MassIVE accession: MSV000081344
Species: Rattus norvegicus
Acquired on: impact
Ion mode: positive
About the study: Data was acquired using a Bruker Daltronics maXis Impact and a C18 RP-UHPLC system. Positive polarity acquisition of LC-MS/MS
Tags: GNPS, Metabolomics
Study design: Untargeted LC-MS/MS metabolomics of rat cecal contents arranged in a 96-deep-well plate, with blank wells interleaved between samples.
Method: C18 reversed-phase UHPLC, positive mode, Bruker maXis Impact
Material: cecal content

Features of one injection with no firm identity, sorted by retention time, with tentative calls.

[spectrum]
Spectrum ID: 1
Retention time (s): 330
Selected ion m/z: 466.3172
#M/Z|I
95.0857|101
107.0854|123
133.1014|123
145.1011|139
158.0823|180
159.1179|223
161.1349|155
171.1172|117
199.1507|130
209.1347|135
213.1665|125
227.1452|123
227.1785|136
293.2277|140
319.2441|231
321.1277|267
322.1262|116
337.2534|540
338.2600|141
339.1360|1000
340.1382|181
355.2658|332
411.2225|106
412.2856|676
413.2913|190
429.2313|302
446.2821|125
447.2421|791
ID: Composition C26H44NO6+; not identified further.

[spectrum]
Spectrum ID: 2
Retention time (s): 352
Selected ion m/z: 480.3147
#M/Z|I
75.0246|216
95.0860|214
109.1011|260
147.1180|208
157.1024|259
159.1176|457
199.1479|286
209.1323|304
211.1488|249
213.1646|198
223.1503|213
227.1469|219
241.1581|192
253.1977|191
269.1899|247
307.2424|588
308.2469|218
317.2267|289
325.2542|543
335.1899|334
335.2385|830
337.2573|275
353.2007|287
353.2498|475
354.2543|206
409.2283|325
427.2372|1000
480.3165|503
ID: Tentative composition C27H46NO4S+. This scan alone may not settle the call. Estimated probability 0.61.
Structure candidates for C27H45NO4S [M+H]+, most likely first: CSCCNC(=O)CCC(C)C1CCC2C3C(=O)CC4CC(O)CCC4(C)C3CC(O)C12C 0.39 | other 0.61
Peak assignments: 95.0860 C7H11+ | 109.1011 C8H13+ | 147.1180 C11H15+ | 157.1024 C12H13+ | 159.1176 C12H15+ | 199.1479 C15H19+ | 209.1323 C16H17+ | 211.1488 C16H19+ | 213.1646 C16H21+ | 227.1469 C13H23OS+ | 241.1581 C17H21O+ | 253.1977 C16H29S+ | 269.1899 C19H25O+ | 317.2267 C24H29+ | 325.2542 C23H33O+ | 335.2385 C24H31O+ | 337.2573 C21H37OS+ | 409.2283 C22H35NO4S+• | 480.3165 precursor

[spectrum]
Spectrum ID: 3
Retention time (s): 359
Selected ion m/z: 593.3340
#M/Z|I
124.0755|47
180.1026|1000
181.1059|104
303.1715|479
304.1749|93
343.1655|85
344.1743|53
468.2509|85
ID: [M+H]+ of C33H44N4O6; best candidate, uncertain: Urobilinogen, CCC1=C(C)C(Cc2[nH]c(Cc3[nH]c(CC4NC(=O)C(C)=C4CC)c(C)c3CCC(=O)O)c(CCC(=O)O)c2C)NC1=O. Estimated probability 0.65.
Structure candidates for C33H44N4O6 [M+H]+, most likely first: Urobilinogen, CCC1=C(C)C(Cc2[nH]c(Cc3[nH]c(CC4NC(=O)C(C)=C4CC)c(C)c3CCC(=O)O)c(CCC(=O)O)c2C)NC1=O 0.65 | CCC1=C(C)C(Cc2[nH]c(Cc3[nH]c(CC4NC(=O)C(CC)=C4C)c(C)c3CCC(=O)O)c(CCC(=O)O)c2C)NC1=O 0.06 | other 0.29
Peak assignments: 124.0755 C7H10NO+ | 180.1026 C10H14NO2+ | 303.1715 C17H23N2O3+ | 343.1655 C19H23N2O4+ | 468.2509 C26H34N3O5+
